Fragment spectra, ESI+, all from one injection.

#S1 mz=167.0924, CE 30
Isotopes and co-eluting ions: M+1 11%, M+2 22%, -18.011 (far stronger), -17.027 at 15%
"125.0823","100"[C5H9N4+ (loss of C2H2O)]  "126.0855","5"  "167.0927","10"[precursor]
-> C7H11N4O+; most likely C7H10N4O as [M+H]+. No structure assigned. Class: Organonitrogen compounds. tR 24.6 min.
Ranked candidates for C7H10N4O [M+H]+: CC(=O)Nc1nc(C)nc(C)n1 (in silico): 9% | CC(=O)Nc1nnc(C)c(C)n1 (in silico): 7% | not listed: 84%

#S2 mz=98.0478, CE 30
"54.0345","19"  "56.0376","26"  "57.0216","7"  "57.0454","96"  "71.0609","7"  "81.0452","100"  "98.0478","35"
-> Small ions: 81.0452 C4H5N2+. The spectrum may be mixed. tR 24.6 min.

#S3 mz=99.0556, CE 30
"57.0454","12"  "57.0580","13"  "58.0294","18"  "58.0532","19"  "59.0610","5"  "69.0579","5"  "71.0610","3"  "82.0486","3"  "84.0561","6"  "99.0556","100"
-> Neutral losses: C2H2O to 57.0454. Small ions: 71.0610 C3H7N2+. The spectrum may be mixed. tR 24.6 min.

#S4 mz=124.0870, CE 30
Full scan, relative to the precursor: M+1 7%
"50.0290","1"  "60.0323","1"  "62.0353","1"  "82.0529","2"  "83.0564","2"  "83.0608","6"[C4H7N2+ (loss of C2H3N)]  "120.1434","1"  "124.0869","100"[precursor]
-> Composition C6H10N3+; not identified further. A better scan would help confirm this. tR 24.6 min.

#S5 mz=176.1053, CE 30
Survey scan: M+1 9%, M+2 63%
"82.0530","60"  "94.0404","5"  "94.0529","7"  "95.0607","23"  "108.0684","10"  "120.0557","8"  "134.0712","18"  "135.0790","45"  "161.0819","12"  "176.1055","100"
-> Small ions: 161.0819 C8H9N4+, 134.0712 C7H8N3+, 120.0557 C6H6N3+. tR 24.6 min.

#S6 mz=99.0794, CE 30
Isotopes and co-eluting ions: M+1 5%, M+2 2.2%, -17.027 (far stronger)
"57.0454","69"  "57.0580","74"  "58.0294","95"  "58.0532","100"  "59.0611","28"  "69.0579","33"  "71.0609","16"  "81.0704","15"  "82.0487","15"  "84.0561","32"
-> Small ions: 84.0561 C3H6N3+, 81.0704 C6H9+, 71.0609 C3H7N2+. tR 24.7 min.

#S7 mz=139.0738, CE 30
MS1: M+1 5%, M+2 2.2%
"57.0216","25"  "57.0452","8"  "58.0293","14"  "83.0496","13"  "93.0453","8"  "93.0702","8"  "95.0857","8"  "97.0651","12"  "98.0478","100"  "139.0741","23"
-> Small ions: 97.0651 C6H9O+, 95.0857 C7H11+, 93.0702 C7H9+, 93.0453 C5H5N2+, 83.0496 C5H7O+. tR 24.7 min.

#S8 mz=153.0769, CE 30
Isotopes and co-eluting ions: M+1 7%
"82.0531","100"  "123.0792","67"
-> C6H9N4O+; most likely C6H8N4O as [M+H]+. No structure assigned. tR 24.7 min.
Ranked candidates for C6H8N4O [M+H]+: 2-methyl-5-(nitrosomethyl)pyrimidin-4-amine, Cc1ncc(CN=O)c(N)n1: 8% | N-(2,6-dimethylpyrimidin-4-yl)nitrous amide, Cc1cc(NN=O)nc(C)n1: 4% | not listed: 88%

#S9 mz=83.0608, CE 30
"53.0392","1"  "54.0345","15"[C3H4N+ (loss of CH3N)]  "55.0184","2"  "55.0297","6"[C2H3N2+ (loss of C2H4)]  "55.0423","6"  "55.0549","27"  "56.0137","10"  "56.0501","16"[C3H6N+ (loss of HCN)]  "66.0344","1"[C4H4N+ (loss of NH3)]  "83.0608","100"[precursor]
-> Best ion formula, uncertain: C4H7N2+. The spectrum may be mixed. tR 24.7 min.
Ranked candidates for C4H6N2 [M+H]+: Fomepizole, Cc1cn[nH]c1: 31% | propanimidoyl cyanide, CCC(=N)C#N: 7% | 4-methylimidazole, Cc1cnc[nH]1: 6% | 2-Methylimidazole, Cc1ncc[nH]1: 5% | not listed: 51%

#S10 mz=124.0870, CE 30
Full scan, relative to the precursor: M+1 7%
"82.0529","1"  "83.0499","2"  "83.0563","3"  "83.0607","6"[C4H7N2+ (loss of C2H3N)]  "124.0869","100"[precursor]
-> Best ion formula, uncertain: C6H10N3+. tR 24.7 min.

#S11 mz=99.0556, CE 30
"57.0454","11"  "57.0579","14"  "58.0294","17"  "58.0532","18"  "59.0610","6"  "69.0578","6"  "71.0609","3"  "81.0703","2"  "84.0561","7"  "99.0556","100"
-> Neutral losses: C2H2O to 57.0454. Small ions: 71.0609 C3H7N2+. The spectrum may be mixed. tR 24.7 min.

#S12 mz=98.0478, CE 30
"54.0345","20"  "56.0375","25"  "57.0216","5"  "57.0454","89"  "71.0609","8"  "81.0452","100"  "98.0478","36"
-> Small ions: 81.0452 C4H5N2+. The spectrum may be mixed. tR 24.7 min.

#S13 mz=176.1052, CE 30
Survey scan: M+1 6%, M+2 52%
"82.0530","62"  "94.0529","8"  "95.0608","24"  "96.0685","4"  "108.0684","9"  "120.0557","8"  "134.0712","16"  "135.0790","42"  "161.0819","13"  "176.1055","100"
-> Small ions: 161.0819 C8H9N4+, 134.0712 C7H8N3+, 120.0557 C6H6N3+. tR 24.7 min.

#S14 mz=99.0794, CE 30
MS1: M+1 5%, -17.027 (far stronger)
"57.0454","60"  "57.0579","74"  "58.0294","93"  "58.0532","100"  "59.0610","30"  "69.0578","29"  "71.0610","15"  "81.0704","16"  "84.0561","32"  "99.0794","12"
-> Small ions: 84.0561 C3H6N3+, 81.0704 C6H9+. tR 24.7 min.

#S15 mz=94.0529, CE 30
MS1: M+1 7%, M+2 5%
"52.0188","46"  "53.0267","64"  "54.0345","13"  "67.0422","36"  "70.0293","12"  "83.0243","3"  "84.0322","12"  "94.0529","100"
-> Neutral losses: HCN to 67.0422. tR 24.7 min.

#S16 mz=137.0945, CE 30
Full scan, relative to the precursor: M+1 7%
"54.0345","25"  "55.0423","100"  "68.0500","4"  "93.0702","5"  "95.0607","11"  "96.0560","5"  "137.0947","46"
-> Small ions: 95.0607 C5H7N2+, 93.0702 C7H9+. tR 24.7 min.

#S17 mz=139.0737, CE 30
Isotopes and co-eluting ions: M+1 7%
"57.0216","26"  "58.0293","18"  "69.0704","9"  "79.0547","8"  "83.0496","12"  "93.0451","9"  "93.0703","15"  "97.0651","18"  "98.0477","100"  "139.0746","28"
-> Small ions: 97.0651 C6H9O+, 93.0451 C5H5N2+, 83.0496 C5H7O+, 69.0704 C5H9+. tR 24.7 min.

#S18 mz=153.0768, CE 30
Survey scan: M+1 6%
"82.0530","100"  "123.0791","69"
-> C6H9N4O+; most likely C6H8N4O as [M+H]+. No structure assigned. tR 24.7 min.
Ranked candidates for C6H8N4O [M+H]+: 2-methyl-5-(nitrosomethyl)pyrimidin-4-amine, Cc1ncc(CN=O)c(N)n1: 8% | N-(2,6-dimethylpyrimidin-4-yl)nitrous amide, Cc1cc(NN=O)nc(C)n1: 4% | not listed: 88%

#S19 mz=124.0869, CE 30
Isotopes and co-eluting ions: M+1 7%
"75.0675","1"  "82.0531","1"  "83.0564","4"  "83.0608","5"[C4H7N2+ (loss of C2H3N)]  "87.0775","1"  "124.0870","100"[precursor]
-> Best ion formula, uncertain: C6H10N3+. tR 24.8 min.

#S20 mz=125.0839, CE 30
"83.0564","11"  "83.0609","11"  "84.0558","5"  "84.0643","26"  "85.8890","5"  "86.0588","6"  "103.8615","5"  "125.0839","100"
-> Small ions: 84.0558 C3H6N3+, 83.0609 C4H7N2+. The spectrum may be mixed. tR 24.8 min.

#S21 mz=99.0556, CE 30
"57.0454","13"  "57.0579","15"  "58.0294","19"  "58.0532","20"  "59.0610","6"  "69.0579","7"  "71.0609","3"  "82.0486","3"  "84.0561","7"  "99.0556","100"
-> Neutral losses: C2H2O to 57.0454. Small ions: 71.0609 C3H7N2+. The spectrum may be mixed. tR 24.8 min.

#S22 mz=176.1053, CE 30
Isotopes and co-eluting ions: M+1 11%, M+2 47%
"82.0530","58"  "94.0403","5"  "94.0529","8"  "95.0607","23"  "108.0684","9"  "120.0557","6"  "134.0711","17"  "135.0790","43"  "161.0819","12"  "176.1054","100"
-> Small ions: 161.0819 C8H9N4+, 134.0711 C7H8N3+, 120.0557 C6H6N3+. tR 24.8 min.

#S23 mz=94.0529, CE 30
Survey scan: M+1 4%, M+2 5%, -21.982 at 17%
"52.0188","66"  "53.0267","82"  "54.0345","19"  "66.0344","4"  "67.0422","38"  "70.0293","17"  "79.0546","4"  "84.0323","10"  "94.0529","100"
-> Neutral losses: HCN to 67.0422. Small ions: 66.0344 C4H4N+. tR 24.8 min.

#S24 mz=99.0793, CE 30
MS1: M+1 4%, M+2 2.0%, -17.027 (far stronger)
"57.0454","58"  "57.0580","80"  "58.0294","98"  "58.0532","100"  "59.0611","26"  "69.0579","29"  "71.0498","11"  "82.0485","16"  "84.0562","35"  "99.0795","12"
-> Small ions: 84.0562 C3H6N3+. tR 24.8 min.

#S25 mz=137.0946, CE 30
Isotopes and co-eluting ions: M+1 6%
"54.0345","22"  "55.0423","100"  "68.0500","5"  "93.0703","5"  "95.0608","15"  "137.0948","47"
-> Small ions: 95.0608 C5H7N2+, 68.0500 C4H6N+. tR 24.8 min.

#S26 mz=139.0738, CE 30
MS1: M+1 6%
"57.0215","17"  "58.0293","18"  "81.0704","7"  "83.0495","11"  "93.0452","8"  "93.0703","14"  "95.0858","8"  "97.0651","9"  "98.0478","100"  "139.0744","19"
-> Small ions: 97.0651 C6H9O+, 95.0858 C7H11+, 93.0452 C5H5N2+, 83.0495 C5H7O+. tR 24.8 min.

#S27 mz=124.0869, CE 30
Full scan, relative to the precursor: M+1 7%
"50.9864","1"  "68.9511","1"  "68.9681","1"  "82.0531","2"  "83.0563","3"  "83.0608","6"[C4H7N2+ (loss of C2H3N)]  "97.8967","1"  "124.0870","100"[precursor]
-> Best ion formula, uncertain: C6H10N3+. tR 24.8 min.

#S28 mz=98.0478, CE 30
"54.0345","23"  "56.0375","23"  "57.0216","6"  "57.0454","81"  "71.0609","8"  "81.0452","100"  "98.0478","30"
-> Small ions: 81.0452 C4H5N2+. The spectrum may be mixed. tR 24.8 min.

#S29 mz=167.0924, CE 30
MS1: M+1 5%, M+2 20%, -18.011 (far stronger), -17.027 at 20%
"125.0823","100"[C5H9N4+ (loss of C2H2O)]  "126.0856","5"  "167.0927","10"[precursor]
-> C7H11N4O+; most likely C7H10N4O as [M+H]+. No structure assigned. Class: Organonitrogen compounds. tR 24.8 min.
Ranked candidates for C7H10N4O [M+H]+: CC(=O)Nc1nc(C)nc(C)n1 (in silico): 9% | CC(=O)Nc1nnc(C)c(C)n1 (in silico): 7% | not listed: 84%

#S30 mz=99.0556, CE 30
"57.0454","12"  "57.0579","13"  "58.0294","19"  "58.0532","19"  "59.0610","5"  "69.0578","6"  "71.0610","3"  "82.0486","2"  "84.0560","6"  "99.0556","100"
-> Neutral losses: C2H2O to 57.0454. The spectrum may be mixed. tR 24.8 min.

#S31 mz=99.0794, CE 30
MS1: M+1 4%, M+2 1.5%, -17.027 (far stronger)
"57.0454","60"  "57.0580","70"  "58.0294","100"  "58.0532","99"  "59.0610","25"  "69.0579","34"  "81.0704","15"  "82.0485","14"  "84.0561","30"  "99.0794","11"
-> Small ions: 84.0561 C3H6N3+, 81.0704 C6H9+. tR 24.9 min.

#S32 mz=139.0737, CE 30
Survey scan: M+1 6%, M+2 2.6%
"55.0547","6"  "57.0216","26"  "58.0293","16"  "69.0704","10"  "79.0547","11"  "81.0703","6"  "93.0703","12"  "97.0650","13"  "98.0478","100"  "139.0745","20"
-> Small ions: 97.0650 C6H9O+, 69.0704 C5H9+, 55.0547 C4H7+. tR 24.9 min.

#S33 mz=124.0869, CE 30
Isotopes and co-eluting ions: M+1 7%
"64.0629","1"  "80.0464","1"  "82.0530","3"  "83.0563","4"  "83.0607","5"[C4H7N2+ (loss of C2H3N)]  "111.9297","1"  "124.0869","100"[precursor]
-> Best ion formula, uncertain: C6H10N3+. tR 24.9 min.

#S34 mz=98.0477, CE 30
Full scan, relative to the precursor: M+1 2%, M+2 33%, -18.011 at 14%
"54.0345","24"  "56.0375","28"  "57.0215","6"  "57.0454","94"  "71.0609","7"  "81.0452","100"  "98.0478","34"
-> Neutral losses: C2H2O to 56.0375. Small ions: 81.0452 C4H5N2+. tR 24.9 min.

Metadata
Organism: Mus musculus
Acquired on: Thermo Q Exactive HF-X Orbitrap
Run details: material: Liver; extract: acetonitrile/methanol/water 4/4/2; treatment: fasting 18 h; genotype: hepatic Pptc7 knockout; method: HILIC positive mode
Study: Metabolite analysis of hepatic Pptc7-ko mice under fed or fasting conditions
